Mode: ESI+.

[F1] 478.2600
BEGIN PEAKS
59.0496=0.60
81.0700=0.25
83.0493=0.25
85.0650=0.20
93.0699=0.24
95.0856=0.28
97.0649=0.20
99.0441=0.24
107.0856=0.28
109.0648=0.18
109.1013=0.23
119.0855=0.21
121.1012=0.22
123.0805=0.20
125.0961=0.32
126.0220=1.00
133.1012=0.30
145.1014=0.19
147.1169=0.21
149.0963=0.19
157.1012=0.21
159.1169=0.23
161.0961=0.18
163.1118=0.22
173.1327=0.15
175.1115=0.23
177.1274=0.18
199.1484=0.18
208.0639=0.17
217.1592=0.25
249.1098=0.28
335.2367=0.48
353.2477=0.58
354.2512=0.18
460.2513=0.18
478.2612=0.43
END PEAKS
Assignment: Ion C26H40NO5S+, likely [M+H]+ of C26H39NO5S; structure open. Likely class: Steroids and steroid derivatives. This scan alone may not settle the call. Elutes at 191 s.
Candidates, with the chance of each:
CC(CCC(=O)NCCS(=O)(=O)O)C1CCC2C3C=CC4=CC(=O)CCC4(C)C3CCC12C as [M+H]+ (in silico) (13%)
CC(CCC(=O)NCCS(=O)(=O)O)C1CCC2C3C(O)CC4=CC(=O)CCC4(C)C3CCC12C as [M+H-H2O]+ (4%)
other (83%)
Peaks:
59.0496 = C3H7O+
81.0700 = C6H9+
83.0493 = C5H7O+
85.0650 = C5H9O+
93.0699 = C7H9+
95.0856 = C7H11+
97.0649 = C6H9O+
99.0441 = C5H7O2+
107.0856 = C8H11+
109.0648 = C7H9O+
109.1013 = C8H13+
119.0855 = C9H11+
121.1012 = C9H13+
123.0805 = C8H11O+
125.0961 = C8H13O+
126.0220 = C2H8NO3S+
133.1012 = C10H13+
145.1014 = C11H13+
147.1169 = C11H15+
149.0963 = C10H13O+
157.1012 = C12H13+
159.1169 = C12H15+
161.0961 = C11H13O+
163.1118 = C11H15O+
173.1327 = C13H17+
175.1115 = C12H15O+
177.1274 = C12H17O+
199.1484 = C15H19+
208.0639 = C7H14NO4S+
217.1592 = C15H21O+
335.2367 = C24H31O+
353.2477 = C24H33O2+
460.2513 = C26H38NO4S+ loss of H2O
478.2612 = precursor

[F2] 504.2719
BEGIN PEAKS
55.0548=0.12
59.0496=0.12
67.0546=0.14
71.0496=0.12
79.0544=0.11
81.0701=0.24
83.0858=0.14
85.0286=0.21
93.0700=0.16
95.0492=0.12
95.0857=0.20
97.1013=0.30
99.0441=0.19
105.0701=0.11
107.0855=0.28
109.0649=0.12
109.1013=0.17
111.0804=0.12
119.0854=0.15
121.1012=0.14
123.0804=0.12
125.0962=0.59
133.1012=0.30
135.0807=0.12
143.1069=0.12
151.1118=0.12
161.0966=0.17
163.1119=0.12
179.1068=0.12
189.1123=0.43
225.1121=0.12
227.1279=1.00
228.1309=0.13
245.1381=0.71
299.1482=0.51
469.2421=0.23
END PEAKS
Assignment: Small ions: 143.1069 C8H15O2+, 135.0807 C9H11O+, 133.1012 C10H13+, 121.1012 C9H13+, 119.0854 C9H11+, 109.1013 C8H13+, 107.0855 C8H11+, 105.0701 C8H9+, 97.1013 C7H13+, 95.0857 C7H11+, 93.0700 C7H9+, 85.0286 C4H5O2+, 83.0858 C6H11+, 81.0701 C6H9+, 79.0544 C6H7+, 71.0496 C4H7O+, 67.0546 C5H7+, 59.0496 C3H7O+, 55.0548 C4H7+. Candidate ion formulas, none certain: C24H43NO8P+ (score 0.34, explains 95%). Elutes at 191 s.

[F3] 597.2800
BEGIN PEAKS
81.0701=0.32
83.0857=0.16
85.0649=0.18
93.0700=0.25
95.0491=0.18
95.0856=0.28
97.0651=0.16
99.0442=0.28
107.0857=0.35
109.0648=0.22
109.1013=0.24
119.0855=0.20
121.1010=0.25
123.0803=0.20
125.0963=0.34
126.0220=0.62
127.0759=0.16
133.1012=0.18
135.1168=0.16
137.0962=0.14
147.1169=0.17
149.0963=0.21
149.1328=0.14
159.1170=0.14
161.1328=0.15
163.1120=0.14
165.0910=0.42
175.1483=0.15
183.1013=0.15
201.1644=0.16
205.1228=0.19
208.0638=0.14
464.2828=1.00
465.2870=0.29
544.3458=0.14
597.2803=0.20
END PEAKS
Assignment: Small ions: 161.1328 C12H17+, 159.1170 C12H15+, 149.1328 C11H17+, 147.1169 C11H15+, 135.1168 C10H15+, 133.1012 C10H13+, 127.0759 C7H11O2+, 125.0963 C8H13O+, 121.1010 C9H13+, 119.0855 C9H11+, 109.1013 C8H13+, 107.0857 C8H11+, 99.0442 C5H7O2+, 97.0651 C6H9O+, 95.0856 C7H11+, 93.0700 C7H9+, 83.0857 C6H11+, 81.0701 C6H9+. Elutes at 191 s.

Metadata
Species: Homo sapiens
Instrument: Q Exactive
Material: feces
Extract: ethanol-water (9:1)
Time: day 2
Method: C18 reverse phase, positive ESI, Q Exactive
Tags: SEED, untargeted metabolomics, fecal
Repository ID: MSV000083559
